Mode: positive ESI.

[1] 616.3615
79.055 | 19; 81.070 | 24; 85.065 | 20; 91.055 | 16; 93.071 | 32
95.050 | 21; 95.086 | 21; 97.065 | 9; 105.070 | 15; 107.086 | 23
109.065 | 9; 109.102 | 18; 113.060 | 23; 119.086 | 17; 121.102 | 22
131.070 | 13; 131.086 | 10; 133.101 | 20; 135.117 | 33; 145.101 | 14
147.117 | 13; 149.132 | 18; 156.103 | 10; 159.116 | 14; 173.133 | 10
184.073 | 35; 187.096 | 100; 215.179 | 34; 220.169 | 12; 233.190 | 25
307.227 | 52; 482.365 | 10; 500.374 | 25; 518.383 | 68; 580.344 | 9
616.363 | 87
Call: Low-mass fragments fit 173.133 C13H17+, 147.117 C11H15+, 145.101 C11H13+, 135.117 C10H15+, 131.086 C10H11+, 131.070 C6H11O3+, 119.086 C9H11+, 113.060 C6H9O2+, 109.102 C8H13+, 109.065 C7H9O+, 107.086 C8H11+, 105.070 C8H9+, 97.065 C6H9O+, 95.086 C7H11+, 95.050 C6H7O+, 93.071 C7H9+, 91.055 C7H7+, 85.065 C5H9O+, 81.070 C6H9+, 79.055 C6H7+. Commonly read as 91.055 (benzyl or tropylium), though other structures fit. It comes off at 10.0 min.

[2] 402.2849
79.055 | 12 C6H7+; 81.070 | 21 C6H9+; 91.055 | 16 C7H7+; 93.070 | 18 C7H9+; 95.086 | 21 C7H11+
99.044 | 25 C5H7O2+; 105.070 | 15 C8H9+; 107.086 | 16 C8H11+; 109.102 | 14 C8H13+; 111.044 | 9 C6H7O2+
115.039 | 13 C5H7O3+; 117.070 | 15 C9H9+; 119.086 | 16 C9H11+; 121.101 | 28; 129.070 | 11 C10H9+
131.071 | 11 C6H11O3+; 131.086 | 21 C10H11+; 133.101 | 18; 135.117 | 23 C10H15+; 143.086 | 12 C11H11+
145.101 | 21 C11H13+; 147.117 | 13 C11H15+; 157.101 | 11 C12H13+; 159.117 | 13 C12H15+; 169.101 | 11 C13H13+
171.117 | 10 C13H15+; 187.148 | 9 C14H19+; 193.122 | 13 C12H17O2+; 239.179 | 15 C18H23+; 257.190 | 23 C18H25O+
275.200 | 70 C18H27O2+; 285.185 | 22; 303.195 | 100; 321.206 | 47; 335.222 | 56
353.232 | 10 C20H33O5+ (loss of CH7NO)
Call: Likely formula C21H36O6 ([M+NH4]+, ion C21H40NO6+). Estimated probability 0.95. It comes off at 10.2 min.

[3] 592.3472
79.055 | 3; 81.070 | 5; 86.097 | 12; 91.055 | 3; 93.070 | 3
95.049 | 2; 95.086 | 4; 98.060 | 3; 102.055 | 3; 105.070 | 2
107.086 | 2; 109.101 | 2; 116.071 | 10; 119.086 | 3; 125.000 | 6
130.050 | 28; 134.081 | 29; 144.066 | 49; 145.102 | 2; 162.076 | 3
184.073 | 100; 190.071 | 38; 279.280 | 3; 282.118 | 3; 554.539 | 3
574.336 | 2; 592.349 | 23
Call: Low-mass fragments fit 144.066 C6H10NO3+, 134.081 C5H12NO3+, 130.050 C5H8NO3+, 116.071 C5H10NO2+, 86.097 C5H12N+. It comes off at 10.0 min.

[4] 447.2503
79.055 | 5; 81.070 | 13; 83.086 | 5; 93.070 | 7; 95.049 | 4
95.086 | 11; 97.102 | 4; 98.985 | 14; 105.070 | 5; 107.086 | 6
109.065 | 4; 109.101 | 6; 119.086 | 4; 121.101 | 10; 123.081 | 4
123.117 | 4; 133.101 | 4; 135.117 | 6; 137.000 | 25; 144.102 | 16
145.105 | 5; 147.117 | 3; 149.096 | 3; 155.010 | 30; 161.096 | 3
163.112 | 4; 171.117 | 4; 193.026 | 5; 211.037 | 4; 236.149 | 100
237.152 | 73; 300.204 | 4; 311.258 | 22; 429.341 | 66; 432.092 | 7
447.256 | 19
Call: Ion formula probably C22H40O7P+. A better scan would help confirm this. It comes off at 10.0 min.

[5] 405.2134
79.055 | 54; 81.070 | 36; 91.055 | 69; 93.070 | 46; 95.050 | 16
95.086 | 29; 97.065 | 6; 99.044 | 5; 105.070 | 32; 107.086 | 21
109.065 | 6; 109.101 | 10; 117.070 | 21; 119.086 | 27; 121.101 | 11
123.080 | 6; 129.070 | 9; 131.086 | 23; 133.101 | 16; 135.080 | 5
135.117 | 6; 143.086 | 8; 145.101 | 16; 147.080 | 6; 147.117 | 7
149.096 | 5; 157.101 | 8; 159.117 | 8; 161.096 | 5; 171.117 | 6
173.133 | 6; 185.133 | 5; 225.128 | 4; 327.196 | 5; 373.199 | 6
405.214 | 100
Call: Low-mass fragments fit 173.133 C13H17+, 171.117 C13H15+, 159.117 C12H15+, 149.096 C10H13O+, 147.117 C11H15+, 145.101 C11H13+, 143.086 C11H11+, 135.117 C10H15+, 131.086 C10H11+, 129.070 C10H9+, 119.086 C9H11+, 117.070 C9H9+, 109.101 C8H13+, 109.065 C7H9O+, 107.086 C8H11+, 105.070 C8H9+, 99.044 C5H7O2+, 97.065 C6H9O+, 95.086 C7H11+, 95.050 C6H7O+, 93.070 C7H9+, 91.055 C7H7+, 81.070 C6H9+, 79.055 C6H7+. Commonly read as 91.055 (benzyl or tropylium), though other structures fit. Ranked ion formulas (unconfirmed): C20H29N4O5+ (score 0.41, explains 97%). It comes off at 10.2 min.

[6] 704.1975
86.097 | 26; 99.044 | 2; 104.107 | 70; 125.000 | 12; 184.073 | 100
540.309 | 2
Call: Low-mass fragments fit 104.107 C5H14NO+, 86.097 C5H12N+. Commonly read as 104.107 (choline), though other structures fit. It comes off at 10.0 min.

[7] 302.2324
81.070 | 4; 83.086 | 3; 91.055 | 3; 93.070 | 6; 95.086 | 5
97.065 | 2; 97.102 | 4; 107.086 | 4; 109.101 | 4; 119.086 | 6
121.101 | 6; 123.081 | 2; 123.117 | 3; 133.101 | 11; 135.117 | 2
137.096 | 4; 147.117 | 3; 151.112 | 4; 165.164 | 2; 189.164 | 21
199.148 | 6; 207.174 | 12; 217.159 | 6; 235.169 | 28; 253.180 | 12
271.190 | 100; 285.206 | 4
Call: Likely formula C16H28O4 ([M+NH4]+, ion C16H32NO4+). It comes off at 10.2 min.

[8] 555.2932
79.055 | 8 C6H7+; 81.034 | 7 C5H5O+; 81.070 | 52 C6H9+; 83.086 | 14 C6H11+; 85.102 | 7 C6H13+
91.055 | 11 C7H7+; 93.070 | 12 C7H9+; 95.050 | 13 C6H7O+; 95.086 | 30 C7H11+; 98.985 | 34 H4O4P+
105.070 | 11 C8H9+; 107.086 | 14 C8H11+; 109.065 | 9 C7H9O+; 109.102 | 17 C8H13+; 119.086 | 11 C9H11+
121.102 | 7; 123.081 | 8 C8H11O+; 123.117 | 8 C9H15+; 131.086 | 9 C10H11+; 133.102 | 11
135.081 | 7 C9H11O+; 137.133 | 7 C10H17+; 143.086 | 7 C11H11+; 143.154 | 7; 145.102 | 9 C11H13+
147.081 | 8 C10H11O+; 149.096 | 11 C10H13O+; 155.010 | 100 C3H8O5P+; 159.117 | 6 C12H15+; 163.112 | 9 C11H15O+
239.237 | 8 C16H31O+; 276.268 | 13; 277.272 | 10; 279.280 | 13; 280.283 | 15
313.274 | 69
Call: Likely the lipid LPI 16:0 (C25H49O12P, [M+H-H2O]+). A better scan would help confirm this. Estimated probability 0.78. It comes off at 10.1 min.

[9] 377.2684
79.055 | 22 C6H7+; 81.070 | 42 C6H9+; 91.055 | 27 C7H7+; 93.070 | 29 C7H9+; 95.086 | 33 C7H11+
105.070 | 28 C8H9+; 107.086 | 23 C8H11+; 109.065 | 63 C7H9O+; 109.102 | 23 C8H13+; 117.070 | 25 C9H9+
119.086 | 34 C9H11+; 121.101 | 33; 131.086 | 40 C10H11+; 133.101 | 37; 135.117 | 26 C10H15+
137.060 | 24 C8H9O2+; 145.101 | 36 C11H13+; 147.117 | 26 C11H15+; 149.096 | 17 C10H13O+; 157.101 | 19 C12H13+
159.117 | 39 C12H15+; 161.132 | 25 C12H17+; 169.101 | 19 C13H13+; 171.117 | 27 C13H15+; 173.132 | 36 C13H17+
175.148 | 26 C13H19+; 183.117 | 26 C14H15+; 185.132 | 27 C14H17+; 187.148 | 35 C14H19+; 197.132 | 26 C15H17+
199.148 | 18 C15H19+; 201.164 | 45 C15H21+; 211.148 | 19; 267.211 | 78 C20H27+; 285.221 | 100
377.269 | 78 precursor
Call: Ion formula C23H37O4+; adduct and structure open. Estimated probability 0.99. It comes off at 10.1 min.

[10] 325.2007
111.044 | 5 C6H7O2+; 115.039 | 3; 153.055 | 8 C8H9O3+; 181.050 | 5 C9H9O4+; 181.122 | 3
191.107 | 6 C12H15O2+; 209.117 | 100 C12H17O3+; 219.102 | 3; 237.112 | 90 C13H17O4+ (loss of C5H12O); 251.124 | 2
269.138 | 18 C14H21O5+ (loss of C4H8); 293.175 | 8 C17H25O4+ (loss of CH4O); 325.202 | 4 precursor
Call: Likely formula C18H28O5 ([M+H]+, ion C18H29O5+). Estimated probability 0.84. It comes off at 10.1 min.

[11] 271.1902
81.071 | 81 C6H9+; 83.086 | 49 C6H11+; 91.055 | 35 C7H7+; 93.070 | 55 C7H9+; 95.086 | 100 C7H11+
97.102 | 36 C7H13+; 105.070 | 33 C8H9+; 107.086 | 43 C8H11+; 109.102 | 75 C8H13+; 119.086 | 49 C9H11+
121.101 | 67; 123.117 | 32 C9H15+; 133.101 | 68; 135.117 | 34 C10H15+; 137.096 | 33 C9H13O+
143.085 | 30 C11H11+; 145.101 | 26 C11H13+; 147.117 | 37 C11H15+; 157.101 | 34 C12H13+; 159.117 | 30 C12H15+
161.133 | 36 C12H17+; 169.101 | 30 C13H13+; 171.117 | 31 C13H15+; 175.148 | 29 C13H19+ (loss of C2H8O4); 183.117 | 30 C14H15+ (loss of CH12O4)
189.163 | 46 C14H21+ (loss of CH6O4); 197.096 | 27; 197.133 | 32; 207.175 | 28 C14H23O+ (loss of CH2O2 + H2O); 211.113 | 40
211.148 | 62; 215.107 | 35; 225.164 | 29; 235.169 | 48 C15H23O2+ (loss of 2 H2O); 253.159 | 57
271.192 | 40 precursor
Call: Likely formula C15H26O4 ([M+H]+, ion C15H27O4+). Estimated probability 0.81. It comes off at 10.2 min.

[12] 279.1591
79.055 | 6 C6H7+; 81.071 | 17 C6H9+; 83.050 | 5 C5H7O+; 91.055 | 5 C7H7+; 93.070 | 10 C7H9+
95.086 | 17 C7H11+; 105.070 | 7 C8H9+; 107.086 | 11 C8H11+; 109.102 | 12 C8H13+; 111.044 | 9 C6H7O2+
119.086 | 9 C9H11+; 121.101 | 16; 131.086 | 6 C10H11+; 133.101 | 8; 135.117 | 11 C10H15+
145.101 | 11 C11H13+; 147.117 | 6 C11H15+; 159.117 | 9 C12H15+; 163.112 | 6 C11H15O+; 167.086 | 81 C13H11+
173.133 | 5 C13H17+; 175.148 | 7 C13H19+; 177.070 | 10 C14H9+; 178.078 | 10 C14H10+•; 179.086 | 11 C14H11+
195.081 | 63 C14H11O+ (loss of C2H12O3); 201.164 | 11 C15H21+ (loss of CH2O4); 205.063 | 9; 205.122 | 13 C13H17O2+ (loss of C3H6O2); 219.139 | 7 C14H19O2+ (loss of C2H4O2)
219.174 | 20; 223.075 | 100; 233.060 | 20; 247.133 | 10 C15H19O3+ (loss of CH4O); 247.169 | 22
251.070 | 44
Call: Likely formula C16H22O4 ([M+H]+, ion C16H23O4+). Estimated probability 0.85. It comes off at 10.2 min.
Ranked candidates for C16H22O4 [M+H]+: Dibutyl phthalate, CCCCOC(=O)c1ccccc1C(=O)OCCCC 0.30 | Diisobutyl phthalate, CC(C)COC(=O)c1ccccc1C(=O)OCC(C)C 0.06 | none of these 0.64

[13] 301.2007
79.055 | 7 C6H7+; 81.070 | 14 C6H9+; 83.050 | 9 C5H7O+; 91.055 | 6 C7H7+; 93.070 | 13 C7H9+
95.086 | 17 C7H11+; 97.065 | 5 C6H9O+; 105.070 | 8 C8H9+; 107.086 | 11 C8H11+; 109.101 | 8 C8H13+
111.044 | 26 C6H7O2+; 117.055 | 5 C5H9O3+; 117.070 | 7 C9H9+; 119.086 | 8 C9H11+; 121.101 | 14
131.086 | 12 C10H11+; 133.101 | 7; 135.081 | 7 C9H11O+; 139.075 | 5 C8H11O2+; 143.086 | 5 C11H11+
145.101 | 9 C11H13+; 147.117 | 5 C11H15+; 149.133 | 7 C11H17+; 157.101 | 6 C12H13+; 159.117 | 11 C12H15+
163.148 | 13 C12H19+; 173.132 | 19 C13H17+; 181.159 | 48 C12H21O+; 183.117 | 6 C14H15+; 191.143 | 7 C13H19O+
201.127 | 8 C14H17O+; 209.153 | 17 C13H21O2+ (loss of C3H8O3); 219.138 | 11 C14H19O2+ (loss of C2H10O3); 237.148 | 48; 241.159 | 9
255.159 | 100
Call: Likely formula C16H28O5 ([M+H]+, ion C16H29O5+). Estimated probability 0.86. It comes off at 10.0 min.

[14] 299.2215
79.055 | 8 C6H7+; 81.070 | 15 C6H9+; 83.086 | 4 C6H11+; 85.065 | 5 C5H9O+; 91.055 | 6 C7H7+
93.070 | 13 C7H9+; 95.050 | 10 C6H7O+; 95.086 | 16 C7H11+; 97.065 | 5 C6H9O+; 99.081 | 5 C6H11O+
105.070 | 7 C8H9+; 107.086 | 12 C8H11+; 109.065 | 18 C7H9O+; 109.102 | 8 C8H13+; 111.081 | 5 C7H11O+
119.086 | 10 C9H11+; 121.101 | 10; 123.081 | 7 C8H11O+; 131.085 | 6 C10H11+; 133.101 | 10
135.117 | 8 C10H15+; 143.085 | 4 C11H11+; 145.101 | 6 C11H13+; 147.117 | 6 C11H15+; 149.133 | 4
157.101 | 5 C12H13+; 159.117 | 5 C12H15+; 171.117 | 5; 183.117 | 4; 193.159 | 5 C13H21O+
203.179 | 4 C15H23+ (loss of C2H8O4); 239.144 | 5; 239.200 | 9; 249.185 | 89 C16H25O2+ (loss of CH6O2); 267.195 | 100 C16H27O3+ (loss of CH4O)
281.214 | 5
Call: Likely formula C17H30O4 ([M+H]+, ion C17H31O4+). Estimated probability 0.96. It comes off at 10.1 min.

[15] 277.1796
79.055 | 7 C6H7+; 81.070 | 24 C6H9+; 85.102 | 17 C6H13+; 89.060 | 100; 91.055 | 5 C7H7+
93.070 | 8 C7H9+; 95.086 | 10 C7H11+; 105.070 | 6 C8H9+; 107.071 | 5 C4H11O3+; 107.086 | 8 C8H11+
109.065 | 6 C7H9O+; 109.102 | 5 C8H13+; 111.044 | 10 C6H7O2+; 119.086 | 9 C9H11+; 121.101 | 8
131.086 | 6 C10H11+; 133.086 | 19; 133.101 | 7; 135.117 | 6 C10H15+; 137.060 | 73 C8H9O2+
147.044 | 14 C9H7O2+; 147.117 | 7 C11H15+; 149.096 | 5 C10H13O+; 151.096 | 32; 157.101 | 6 C12H13+
161.096 | 9 C11H13O+; 165.055 | 18 C9H9O3+; 175.112 | 6 C12H15O+; 185.132 | 5 C14H17+ (loss of C3H8O3); 199.148 | 8 C15H19+ (loss of C2H6O3)
203.107 | 7 C13H15O2+ (loss of C4H10O); 217.158 | 5 C15H21O+ (loss of C2H4O2); 221.117 | 9 C13H17O3+ (loss of C4H8); 231.174 | 6; 245.153 | 14 C16H21O2+ (loss of CH4O)
277.181 | 17 precursor
Call: Likely formula C17H24O3 ([M+H]+, ion C17H25O3+). Estimated probability 0.79. It comes off at 10.0 min.

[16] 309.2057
79.055 | 14 C6H7+; 81.070 | 29 C6H9+; 91.055 | 11 C7H7+; 93.070 | 20 C7H9+; 95.086 | 22 C7H11+
105.070 | 14 C8H9+; 107.086 | 20 C8H11+; 109.065 | 18 C7H9O+; 109.101 | 13 C8H13+; 111.044 | 20 C6H7O2+
119.086 | 19 C9H11+; 121.101 | 19; 123.081 | 13 C8H11O+; 131.086 | 18 C10H11+; 133.101 | 22
135.081 | 16 C9H11O+; 135.117 | 16 C10H15+; 137.060 | 100 C8H9O2+; 145.102 | 10 C11H13+; 147.081 | 12 C10H11O+
147.117 | 18 C11H15+; 149.096 | 15 C10H13O+; 153.091 | 16 C9H13O2+; 157.101 | 18 C12H13+; 161.096 | 21 C11H13O+
171.117 | 16; 175.112 | 18 C12H15O+; 189.127 | 12 C13H17O+; 193.122 | 14 C12H17O2+; 199.112 | 14
203.180 | 10 C15H23+; 217.123 | 15; 231.174 | 17; 249.185 | 24 C16H25O2+ (loss of C2H4O2); 277.180 | 73 C17H25O3+ (loss of CH4O)
295.190 | 29
Call: Likely formula C18H28O4 ([M+H]+, ion C18H29O4+). Estimated probability 0.76. It comes off at 10.0 min.

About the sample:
Source given for the study: environmental samples
MS platform: Q Exactive
Preparation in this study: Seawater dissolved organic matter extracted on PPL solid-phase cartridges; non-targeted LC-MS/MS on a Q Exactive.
Extract: PPL solid-phase extraction
Setting: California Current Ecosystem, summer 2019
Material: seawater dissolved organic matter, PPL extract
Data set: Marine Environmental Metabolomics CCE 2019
